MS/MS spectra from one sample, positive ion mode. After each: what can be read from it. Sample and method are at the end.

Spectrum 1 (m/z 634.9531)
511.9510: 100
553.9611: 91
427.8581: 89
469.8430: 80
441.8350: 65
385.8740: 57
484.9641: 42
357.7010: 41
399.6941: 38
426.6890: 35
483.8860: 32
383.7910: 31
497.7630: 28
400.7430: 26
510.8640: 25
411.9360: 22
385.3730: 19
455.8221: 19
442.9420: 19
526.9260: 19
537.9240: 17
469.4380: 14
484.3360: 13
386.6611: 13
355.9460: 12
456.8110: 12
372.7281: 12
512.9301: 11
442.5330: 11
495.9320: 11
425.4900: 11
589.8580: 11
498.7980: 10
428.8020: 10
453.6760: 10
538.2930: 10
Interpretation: Likely inorganic or metal-containing ion. It comes off at 47.6 min.

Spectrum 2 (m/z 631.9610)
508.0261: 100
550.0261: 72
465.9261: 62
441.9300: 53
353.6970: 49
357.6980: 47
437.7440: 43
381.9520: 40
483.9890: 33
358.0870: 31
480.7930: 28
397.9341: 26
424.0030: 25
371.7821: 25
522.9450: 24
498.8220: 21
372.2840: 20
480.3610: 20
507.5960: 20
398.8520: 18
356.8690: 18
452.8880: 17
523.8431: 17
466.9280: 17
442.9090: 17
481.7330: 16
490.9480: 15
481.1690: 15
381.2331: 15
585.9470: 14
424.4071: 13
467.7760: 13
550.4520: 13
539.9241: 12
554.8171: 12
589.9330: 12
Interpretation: Likely inorganic or metal-containing ion. It comes off at 47.6 min.

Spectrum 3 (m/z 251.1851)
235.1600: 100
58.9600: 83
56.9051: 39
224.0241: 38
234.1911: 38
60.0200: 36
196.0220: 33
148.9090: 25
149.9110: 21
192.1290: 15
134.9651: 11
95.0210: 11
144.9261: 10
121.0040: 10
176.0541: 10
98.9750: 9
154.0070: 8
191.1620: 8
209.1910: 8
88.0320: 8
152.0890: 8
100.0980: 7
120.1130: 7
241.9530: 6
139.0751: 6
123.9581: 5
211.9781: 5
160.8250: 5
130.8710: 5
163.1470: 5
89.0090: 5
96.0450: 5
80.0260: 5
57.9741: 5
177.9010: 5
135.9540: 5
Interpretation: Formula: undetermined. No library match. It comes off at 47.6 min.

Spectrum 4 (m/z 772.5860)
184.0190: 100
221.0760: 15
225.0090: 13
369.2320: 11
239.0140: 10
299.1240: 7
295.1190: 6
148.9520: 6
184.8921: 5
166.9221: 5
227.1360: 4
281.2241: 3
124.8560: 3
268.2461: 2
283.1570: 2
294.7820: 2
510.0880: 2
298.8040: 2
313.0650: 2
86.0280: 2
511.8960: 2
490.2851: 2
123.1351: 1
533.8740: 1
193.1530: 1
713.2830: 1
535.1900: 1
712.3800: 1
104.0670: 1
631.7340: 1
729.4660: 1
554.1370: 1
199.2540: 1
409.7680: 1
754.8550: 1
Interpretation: Best ion formula, uncertain: C43H83NO8P+. Some main peaks are unassigned, so the spectrum may be mixed. It comes off at 47.6 min.

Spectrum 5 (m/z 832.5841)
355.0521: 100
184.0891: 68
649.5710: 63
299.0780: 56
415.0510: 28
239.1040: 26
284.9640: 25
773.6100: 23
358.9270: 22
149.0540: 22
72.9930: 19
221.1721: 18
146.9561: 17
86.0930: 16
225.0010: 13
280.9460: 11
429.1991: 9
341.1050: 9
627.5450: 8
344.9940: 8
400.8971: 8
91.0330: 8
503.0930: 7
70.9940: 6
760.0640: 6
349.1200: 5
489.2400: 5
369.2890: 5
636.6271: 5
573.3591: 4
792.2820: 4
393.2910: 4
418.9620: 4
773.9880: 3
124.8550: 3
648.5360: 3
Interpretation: Best ion formula, uncertain: C48H83NO8P+. This scan alone may not settle the call. It comes off at 47.6 min.

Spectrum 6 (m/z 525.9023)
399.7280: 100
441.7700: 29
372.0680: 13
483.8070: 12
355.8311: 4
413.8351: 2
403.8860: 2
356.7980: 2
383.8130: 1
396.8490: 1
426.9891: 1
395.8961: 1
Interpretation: Likely inorganic or metal-containing ion. It comes off at 47.6 min.

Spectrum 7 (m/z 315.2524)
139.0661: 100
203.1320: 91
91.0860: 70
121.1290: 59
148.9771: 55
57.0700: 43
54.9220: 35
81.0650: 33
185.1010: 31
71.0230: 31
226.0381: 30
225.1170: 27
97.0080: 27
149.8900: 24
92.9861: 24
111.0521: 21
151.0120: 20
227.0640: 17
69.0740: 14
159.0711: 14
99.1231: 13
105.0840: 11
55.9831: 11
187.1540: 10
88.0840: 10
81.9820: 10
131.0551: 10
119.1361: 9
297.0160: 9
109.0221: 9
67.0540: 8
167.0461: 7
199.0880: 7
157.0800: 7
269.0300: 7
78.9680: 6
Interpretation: Formula: undetermined. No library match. It comes off at 47.6 min.

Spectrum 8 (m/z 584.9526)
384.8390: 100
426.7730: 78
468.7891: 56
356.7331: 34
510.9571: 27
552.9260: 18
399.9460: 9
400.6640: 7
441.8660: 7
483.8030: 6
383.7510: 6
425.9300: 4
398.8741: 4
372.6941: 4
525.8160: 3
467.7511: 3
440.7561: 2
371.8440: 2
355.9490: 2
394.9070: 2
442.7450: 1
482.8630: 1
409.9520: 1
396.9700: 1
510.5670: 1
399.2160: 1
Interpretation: Likely inorganic or metal-containing ion. It comes off at 47.6 min.

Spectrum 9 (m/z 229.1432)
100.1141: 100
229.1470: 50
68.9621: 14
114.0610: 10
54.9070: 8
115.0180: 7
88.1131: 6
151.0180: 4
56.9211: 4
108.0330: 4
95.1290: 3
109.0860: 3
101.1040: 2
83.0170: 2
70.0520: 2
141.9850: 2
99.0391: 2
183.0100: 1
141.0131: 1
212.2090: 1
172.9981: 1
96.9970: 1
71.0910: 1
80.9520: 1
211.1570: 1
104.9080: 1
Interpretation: Best ion formula, uncertain: C12H21O4+. This ion alone may not settle the call. Some main peaks are unassigned, so the spectrum may be mixed. It comes off at 47.6 min.

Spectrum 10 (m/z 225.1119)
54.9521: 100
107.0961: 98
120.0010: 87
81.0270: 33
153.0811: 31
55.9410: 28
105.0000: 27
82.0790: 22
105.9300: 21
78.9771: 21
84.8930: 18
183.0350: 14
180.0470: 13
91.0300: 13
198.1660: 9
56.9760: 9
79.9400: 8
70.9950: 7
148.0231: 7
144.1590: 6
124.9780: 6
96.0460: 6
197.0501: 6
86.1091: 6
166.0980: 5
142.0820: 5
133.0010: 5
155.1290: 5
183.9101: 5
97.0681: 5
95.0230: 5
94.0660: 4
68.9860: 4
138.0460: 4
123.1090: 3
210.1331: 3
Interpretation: Ion formula C12H17O4+; adduct and structure open. This scan alone may not settle the call. Some main peaks are unassigned, so the spectrum may be mixed. It comes off at 47.6 min.

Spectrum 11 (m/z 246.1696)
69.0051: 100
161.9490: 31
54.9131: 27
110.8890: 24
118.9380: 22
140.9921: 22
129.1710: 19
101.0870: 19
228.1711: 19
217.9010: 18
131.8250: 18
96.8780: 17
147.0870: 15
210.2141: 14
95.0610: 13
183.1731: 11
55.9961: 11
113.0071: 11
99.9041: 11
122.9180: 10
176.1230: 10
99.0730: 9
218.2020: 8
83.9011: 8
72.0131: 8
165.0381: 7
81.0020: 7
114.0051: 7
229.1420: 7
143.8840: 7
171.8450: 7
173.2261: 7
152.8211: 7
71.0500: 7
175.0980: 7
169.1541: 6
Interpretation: Best ion formula, uncertain: C12H24NO4+. This scan alone may not settle the call. Some main peaks are unassigned, so the spectrum may be mixed. It comes off at 47.6 min.

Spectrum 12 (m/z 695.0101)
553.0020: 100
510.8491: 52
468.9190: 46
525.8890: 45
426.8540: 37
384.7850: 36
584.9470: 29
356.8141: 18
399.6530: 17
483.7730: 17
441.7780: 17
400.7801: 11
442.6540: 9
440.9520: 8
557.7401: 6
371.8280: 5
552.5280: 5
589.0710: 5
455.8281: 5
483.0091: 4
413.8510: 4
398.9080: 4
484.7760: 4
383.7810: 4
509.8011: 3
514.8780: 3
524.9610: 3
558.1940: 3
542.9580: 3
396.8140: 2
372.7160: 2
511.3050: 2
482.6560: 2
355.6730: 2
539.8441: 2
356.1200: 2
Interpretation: Likely inorganic or metal-containing ion. It comes off at 47.6 min.

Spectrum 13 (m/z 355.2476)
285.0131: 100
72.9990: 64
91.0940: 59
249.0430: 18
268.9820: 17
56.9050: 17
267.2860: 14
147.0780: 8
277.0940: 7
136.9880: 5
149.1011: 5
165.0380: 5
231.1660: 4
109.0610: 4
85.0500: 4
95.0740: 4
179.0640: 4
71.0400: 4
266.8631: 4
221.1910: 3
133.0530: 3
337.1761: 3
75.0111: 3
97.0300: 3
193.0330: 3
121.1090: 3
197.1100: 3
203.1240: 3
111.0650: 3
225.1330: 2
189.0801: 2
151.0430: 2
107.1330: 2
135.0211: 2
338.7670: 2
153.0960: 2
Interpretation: Likely siloxane background ion. This scan alone may not settle the call. It comes off at 47.6 min.

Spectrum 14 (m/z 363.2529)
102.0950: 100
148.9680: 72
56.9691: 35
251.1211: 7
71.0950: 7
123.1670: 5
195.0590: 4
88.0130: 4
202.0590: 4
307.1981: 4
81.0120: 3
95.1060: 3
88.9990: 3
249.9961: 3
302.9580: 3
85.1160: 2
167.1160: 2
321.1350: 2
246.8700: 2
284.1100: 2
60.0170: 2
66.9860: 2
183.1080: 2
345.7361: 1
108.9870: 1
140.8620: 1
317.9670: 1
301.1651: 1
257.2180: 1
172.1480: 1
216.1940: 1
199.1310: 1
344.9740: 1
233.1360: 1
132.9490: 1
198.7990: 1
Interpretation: Best ion formula, uncertain: C22H35O4+. This scan alone may not settle the call. Some main peaks are unassigned, so the spectrum may be mixed. It comes off at 47.6 min.

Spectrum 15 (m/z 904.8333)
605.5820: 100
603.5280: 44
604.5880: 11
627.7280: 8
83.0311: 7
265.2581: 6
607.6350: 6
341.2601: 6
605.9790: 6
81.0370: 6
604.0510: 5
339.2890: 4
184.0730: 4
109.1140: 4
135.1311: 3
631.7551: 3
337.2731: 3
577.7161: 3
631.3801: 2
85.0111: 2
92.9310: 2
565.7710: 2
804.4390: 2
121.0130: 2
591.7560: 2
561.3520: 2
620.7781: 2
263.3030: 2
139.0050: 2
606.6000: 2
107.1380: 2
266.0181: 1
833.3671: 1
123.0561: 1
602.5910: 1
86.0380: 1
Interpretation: Ion formula C57H110NO6+; adduct and structure open. It comes off at 47.6 min.

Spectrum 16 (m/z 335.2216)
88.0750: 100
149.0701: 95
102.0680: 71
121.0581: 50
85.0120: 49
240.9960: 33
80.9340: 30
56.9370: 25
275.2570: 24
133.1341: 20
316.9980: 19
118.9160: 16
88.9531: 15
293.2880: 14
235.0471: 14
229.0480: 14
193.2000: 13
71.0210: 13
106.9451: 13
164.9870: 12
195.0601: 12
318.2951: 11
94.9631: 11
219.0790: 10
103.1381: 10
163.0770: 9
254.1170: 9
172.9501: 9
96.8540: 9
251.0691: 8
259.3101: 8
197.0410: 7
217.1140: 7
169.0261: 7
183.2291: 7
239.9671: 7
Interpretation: Best ion formula, uncertain: C20H31O4+. This scan alone may not settle the call. It comes off at 47.6 min.

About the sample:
Sample origin: Homo sapiens
Mass spectrometer: Orbitrap Eclipse
Method: MS/MS in quadrupole linear ion trap
Material: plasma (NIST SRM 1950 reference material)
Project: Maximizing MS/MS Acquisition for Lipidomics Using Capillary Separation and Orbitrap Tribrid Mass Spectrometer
